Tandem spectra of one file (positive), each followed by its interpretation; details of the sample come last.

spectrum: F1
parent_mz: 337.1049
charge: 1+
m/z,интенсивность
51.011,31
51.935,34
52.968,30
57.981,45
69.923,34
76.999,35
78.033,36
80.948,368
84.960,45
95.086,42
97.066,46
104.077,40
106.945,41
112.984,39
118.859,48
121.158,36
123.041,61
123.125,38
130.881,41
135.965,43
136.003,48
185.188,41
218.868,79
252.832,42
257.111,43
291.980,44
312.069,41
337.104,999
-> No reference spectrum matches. Formula: undetermined. By mass alone: 95.086 C7H11+, 78.033 C5H4N+. Elutes at 350 s.

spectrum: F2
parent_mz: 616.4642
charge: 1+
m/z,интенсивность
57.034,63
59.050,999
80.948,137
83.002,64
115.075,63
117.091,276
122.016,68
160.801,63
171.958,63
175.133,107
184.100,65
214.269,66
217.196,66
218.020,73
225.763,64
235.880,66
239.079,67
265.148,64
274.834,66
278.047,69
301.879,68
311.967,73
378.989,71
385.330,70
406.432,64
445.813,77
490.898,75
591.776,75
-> [M+NH4]+ of C30H62O11, probably PPG (10), CC(O)COC(C)COC(C)COC(C)COC(C)COC(C)COC(C)COC(C)COC(C)COC(C)CO. Class: Organooxygen compounds. Confidence 0.79. Elutes at 323 s.
Ranked candidates for C30H62O11 [M+NH4]+: PPG (10), CC(O)COC(C)COC(C)COC(C)COC(C)COC(C)COC(C)COC(C)COC(C)COC(C)CO: 79% | other: 21%
Assigned peaks: 217.196 C16H25+ | 175.133 C9H19O3+ | 117.091 C6H13O2+ | 115.075 C6H11O2+ | 59.050 C3H7O+ | 57.034 C3H5O+

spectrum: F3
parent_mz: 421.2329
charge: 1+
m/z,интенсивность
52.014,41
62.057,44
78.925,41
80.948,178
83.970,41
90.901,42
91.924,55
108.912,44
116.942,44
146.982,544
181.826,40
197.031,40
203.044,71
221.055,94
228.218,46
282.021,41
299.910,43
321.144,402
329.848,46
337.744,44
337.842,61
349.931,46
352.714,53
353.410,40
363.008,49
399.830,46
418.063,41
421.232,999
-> [M+Na]+ of C18H39O7P; best candidate, uncertain: Tri(butoxyethyl)phosphate, CCCCOCCOP(=O)(OCCOCCCC)OCCOCCCC. Class: Organic phosphoric acids and derivatives. Confidence 0.56. Elutes at 407 s.
Ranked candidates for C18H39O7P [M+Na]+: Tri(butoxyethyl)phosphate, CCCCOCCOP(=O)(OCCOCCCC)OCCOCCCC: 62% | other: 38%
Assigned peaks: 421.232 C18H39NaO7P+ precursor | 321.144 C12H27NaO6P+ loss of C6H12O | 221.055 C6H15NaO5P+ | 203.044 C6H13NaO4P+ | 146.982 C2H5NaO4P+

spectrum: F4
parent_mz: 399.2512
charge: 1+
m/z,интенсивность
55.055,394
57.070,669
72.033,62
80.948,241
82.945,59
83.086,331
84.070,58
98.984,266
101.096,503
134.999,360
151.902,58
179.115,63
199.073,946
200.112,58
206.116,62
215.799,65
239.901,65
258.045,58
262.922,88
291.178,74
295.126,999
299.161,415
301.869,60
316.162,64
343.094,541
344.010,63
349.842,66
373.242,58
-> Best ion formula, uncertain: C18H40O7P+. Class: Organic phosphoric acids and derivatives. Confidence 0.88. Elutes at 404 s.
Assigned peaks: 299.161 C12H28O6P+ loss of C6H12O | 199.073 C6H16O5P+ | 101.096 C6H13O+ | 98.984 H4O4P+ | 83.086 C6H11+ | 57.070 C4H9+ | 55.055 C4H7+

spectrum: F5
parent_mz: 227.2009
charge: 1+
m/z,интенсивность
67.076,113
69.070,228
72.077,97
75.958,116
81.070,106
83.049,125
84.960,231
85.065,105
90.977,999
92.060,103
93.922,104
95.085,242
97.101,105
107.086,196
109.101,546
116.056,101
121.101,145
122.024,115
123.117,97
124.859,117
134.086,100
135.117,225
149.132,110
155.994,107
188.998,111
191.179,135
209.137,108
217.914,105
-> Best ion formula, uncertain: C14H27O2+. Elutes at 337 s.

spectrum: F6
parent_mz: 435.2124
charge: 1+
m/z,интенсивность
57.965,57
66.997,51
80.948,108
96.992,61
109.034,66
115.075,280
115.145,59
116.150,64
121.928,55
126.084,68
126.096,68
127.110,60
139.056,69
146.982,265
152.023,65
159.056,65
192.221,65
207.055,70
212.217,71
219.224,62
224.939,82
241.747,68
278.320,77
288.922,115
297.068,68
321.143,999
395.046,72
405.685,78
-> Ion C18H37NaO8P+, likely [M+Na]+ of C18H37O8P; structure open. Class: Organic phosphoric acids and derivatives. This scan alone may not settle the call. Confidence 0.91. Elutes at 375 s.
Ranked candidates for C18H37O8P [M+Na]+: bis(2-butoxyethyl) 2-(4-oxobutoxy)ethyl phosphate, CCCCOCCOP(=O)(OCCOCCCC)OCCOCCCC=O: 10% | CCCCOCCOP(=O)(OCCOCCCC)OCCOC(=O)CCC (in silico): 7% | other: 83%
Assigned peaks: 321.143 C12H27NaO6P+ loss of C6H10O2 | 146.982 C2H5NaO4P+ | 115.075 C6H11O2+ | 96.992 C4HO3+

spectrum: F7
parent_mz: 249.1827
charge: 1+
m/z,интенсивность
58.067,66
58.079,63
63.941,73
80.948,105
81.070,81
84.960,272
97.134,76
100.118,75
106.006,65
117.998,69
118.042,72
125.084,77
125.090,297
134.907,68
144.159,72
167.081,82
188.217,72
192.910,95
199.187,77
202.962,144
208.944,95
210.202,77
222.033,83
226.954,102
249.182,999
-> The ion is C14H26NaO2+. This ion alone may not settle the call. Elutes at 338 s.

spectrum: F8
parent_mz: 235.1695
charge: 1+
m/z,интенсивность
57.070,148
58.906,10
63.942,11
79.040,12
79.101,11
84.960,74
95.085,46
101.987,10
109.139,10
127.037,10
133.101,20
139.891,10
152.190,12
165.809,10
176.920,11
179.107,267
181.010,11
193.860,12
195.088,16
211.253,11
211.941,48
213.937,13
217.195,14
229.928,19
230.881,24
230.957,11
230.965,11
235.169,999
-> Ion C15H23O2+, likely [M+H]+ of C15H22O2; structure open. Confidence 0.78. Elutes at 381 s.
Ranked candidates for C15H22O2 [M+H]+: butan-2-yl 4-tert-butylbenzoate, CCC(C)OC(=O)c1ccc(C(C)(C)C)cc1: 15% | 3,5-Ditert-butyl-4-hydroxybenzaldehyde, CC(C)(C)c1cc(C=O)cc(C(C)(C)C)c1O: 11% | 3,5-Di-tert-butylsalicylaldehyde, CC(C)(C)c1cc(C=O)c(O)c(C(C)(C)C)c1: 6% | other: 68%
Assigned peaks: 235.169 C15H23O2+ precursor | 179.107 C11H15O2+ loss of C4H8 | 133.101 C10H13+ loss of C5H10O2 | 95.085 C7H11+ loss of C8H12O2 | 57.070 C4H9+ loss of C11H14O2

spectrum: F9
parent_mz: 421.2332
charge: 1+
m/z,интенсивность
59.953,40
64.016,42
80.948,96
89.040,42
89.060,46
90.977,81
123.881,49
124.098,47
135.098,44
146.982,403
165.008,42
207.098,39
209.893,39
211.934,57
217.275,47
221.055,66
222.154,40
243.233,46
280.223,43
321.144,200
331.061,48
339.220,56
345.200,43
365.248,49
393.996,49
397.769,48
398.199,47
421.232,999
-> [M+Na]+ of C18H39O7P; best candidate, uncertain: Tri(butoxyethyl)phosphate, CCCCOCCOP(=O)(OCCOCCCC)OCCOCCCC. Elutes at 418 s.

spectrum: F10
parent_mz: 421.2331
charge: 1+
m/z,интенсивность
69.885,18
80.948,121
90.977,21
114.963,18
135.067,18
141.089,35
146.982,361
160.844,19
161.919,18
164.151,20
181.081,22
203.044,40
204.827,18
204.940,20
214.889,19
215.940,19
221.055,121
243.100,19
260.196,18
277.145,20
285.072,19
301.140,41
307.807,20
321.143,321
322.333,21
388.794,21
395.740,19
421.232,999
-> [M+Na]+ of C18H39O7P; best candidate, uncertain: Tri(butoxyethyl)phosphate, CCCCOCCOP(=O)(OCCOCCCC)OCCOCCCC. Class: Organic phosphoric acids and derivatives. Confidence 0.69. Elutes at 404 s.
Ranked candidates for C18H39O7P [M+Na]+: Tri(butoxyethyl)phosphate, CCCCOCCOP(=O)(OCCOCCCC)OCCOCCCC: 69% | tris[2-(2-methylpropoxy)ethyl] phosphate, CC(C)COCCOP(=O)(OCCOCC(C)C)OCCOCC(C)C: 10% | tris[2-[(2-methylpropan-2-yl)oxy]ethyl] phosphate, CC(C)(C)OCCOP(=O)(OCCOC(C)(C)C)OCCOC(C)(C)C: 3% | other: 18%
Assigned peaks: 421.232 C18H39NaO7P+ precursor | 321.143 C12H27NaO6P+ loss of C6H12O | 301.140 C11H26O7P+ loss of C7H13Na | 243.100 C8H20O6P+ loss of C10H19NaO | 221.055 C6H15NaO5P+ | 203.044 C6H13NaO4P+ | 146.982 C2H5NaO4P+ | 141.089 C6H14NaO2+

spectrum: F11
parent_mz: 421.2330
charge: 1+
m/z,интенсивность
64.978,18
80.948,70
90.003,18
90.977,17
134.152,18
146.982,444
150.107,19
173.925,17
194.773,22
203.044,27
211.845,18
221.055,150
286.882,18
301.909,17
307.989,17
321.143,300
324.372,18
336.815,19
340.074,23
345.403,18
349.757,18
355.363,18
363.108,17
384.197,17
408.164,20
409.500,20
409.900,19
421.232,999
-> Ion C18H39NaO7P+, likely [M+Na]+ of C18H39O7P; structure open. Class: Organic phosphoric acids and derivatives. This scan alone may not settle the call. Confidence 0.93. Elutes at 401 s.
Ranked candidates for C18H39O7P [M+Na]+: Tri(butoxyethyl)phosphate, CCCCOCCOP(=O)(OCCOCCCC)OCCOCCCC: 16% | other: 84%
Assigned peaks: 421.232 C18H39NaO7P+ precursor | 321.143 C12H27NaO6P+ loss of C6H12O | 221.055 C6H15NaO5P+ | 203.044 C6H13NaO4P+ | 146.982 C2H5NaO4P+

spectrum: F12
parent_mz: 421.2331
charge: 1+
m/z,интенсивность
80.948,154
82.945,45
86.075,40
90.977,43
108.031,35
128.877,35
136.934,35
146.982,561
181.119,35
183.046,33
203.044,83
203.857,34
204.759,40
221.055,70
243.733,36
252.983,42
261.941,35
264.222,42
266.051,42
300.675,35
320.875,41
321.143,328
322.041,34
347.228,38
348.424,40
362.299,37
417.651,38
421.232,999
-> [M+Na]+ of C18H39O7P; best candidate, uncertain: Tri(butoxyethyl)phosphate, CCCCOCCOP(=O)(OCCOCCCC)OCCOCCCC. Confidence 0.56. Elutes at 412 s.
Ranked candidates for C18H39O7P [M+Na]+: Tri(butoxyethyl)phosphate, CCCCOCCOP(=O)(OCCOCCCC)OCCOCCCC: 61% | other: 39%
Assigned peaks: 421.232 C18H39NaO7P+ precursor | 321.143 C12H27NaO6P+ loss of C6H12O | 221.055 C6H15NaO5P+ | 203.044 C6H13NaO4P+ | 146.982 C2H5NaO4P+

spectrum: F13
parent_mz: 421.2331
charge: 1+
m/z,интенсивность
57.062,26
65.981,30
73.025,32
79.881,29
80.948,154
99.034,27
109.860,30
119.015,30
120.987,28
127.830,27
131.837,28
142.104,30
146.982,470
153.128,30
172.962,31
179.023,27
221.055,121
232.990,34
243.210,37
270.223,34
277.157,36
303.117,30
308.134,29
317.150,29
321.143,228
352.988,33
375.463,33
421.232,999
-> [M+Na]+ of C18H39O7P; best candidate, uncertain: Tri(butoxyethyl)phosphate, CCCCOCCOP(=O)(OCCOCCCC)OCCOCCCC. Class: Organic phosphoric acids and derivatives. Confidence 0.56. Elutes at 411 s.
Ranked candidates for C18H39O7P [M+Na]+: Tri(butoxyethyl)phosphate, CCCCOCCOP(=O)(OCCOCCCC)OCCOCCCC: 61% | other: 39%
Assigned peaks: 421.232 C18H39NaO7P+ precursor | 321.143 C12H27NaO6P+ loss of C6H12O | 317.150 C13H27NaO5P+ loss of C5H12O2 | 277.157 C13H26O4P+ loss of C5H13NaO3 | 221.055 C6H15NaO5P+ | 153.128 C10H17O+ | 146.982 C2H5NaO4P+

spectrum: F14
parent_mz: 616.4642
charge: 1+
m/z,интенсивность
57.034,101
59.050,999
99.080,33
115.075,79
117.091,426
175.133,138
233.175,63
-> [M+NH4]+ of C30H62O11, probably PPG (10), CC(O)COC(C)COC(C)COC(C)COC(C)COC(C)COC(C)COC(C)COC(C)COC(C)CO. Class: Organooxygen compounds. Confidence 0.81. Elutes at 321 s.
Ranked candidates for C30H62O11 [M+NH4]+: PPG (10), CC(O)COC(C)COC(C)COC(C)COC(C)COC(C)COC(C)COC(C)COC(C)COC(C)CO: 81% | CC(O)COC(C)COC(C)COC(C)COC(C)COCC(C)OCC(C)OCC(C)OCC(C)OCC(C)O: 6% | other: 13%
Assigned peaks: 233.175 C12H25O4+ | 175.133 C9H19O3+ | 117.091 C6H13O2+ | 115.075 C6H11O2+ | 59.050 C3H7O+ | 57.034 C3H5O+

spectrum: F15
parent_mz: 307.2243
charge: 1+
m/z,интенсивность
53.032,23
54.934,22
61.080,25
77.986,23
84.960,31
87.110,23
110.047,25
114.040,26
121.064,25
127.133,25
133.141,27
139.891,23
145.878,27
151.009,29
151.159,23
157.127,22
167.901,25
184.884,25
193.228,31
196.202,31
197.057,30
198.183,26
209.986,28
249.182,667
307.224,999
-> Best ion formula, uncertain: C17H32NaO3+. This scan alone may not settle the call. Confidence 0.90. Elutes at 330 s.
Ranked candidates for C17H32O3 [M+Na]+: 2-tetradecyloxirane-2-carboxylic acid, CCCCCCCCCCCCCCC1(C(=O)O)CO1: 21% | other: 79%
Assigned peaks: 307.224 C17H32NaO3+ precursor | 249.182 C14H26NaO2+ loss of C3H6O

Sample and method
MS platform: Q Exactive
Study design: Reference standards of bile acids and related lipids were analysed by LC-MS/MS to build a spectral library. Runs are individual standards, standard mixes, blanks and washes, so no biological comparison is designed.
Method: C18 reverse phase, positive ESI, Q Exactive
Material: cholic acid conjugated with Ser
Run type: standard
Data set: ONR Primary Bile acids
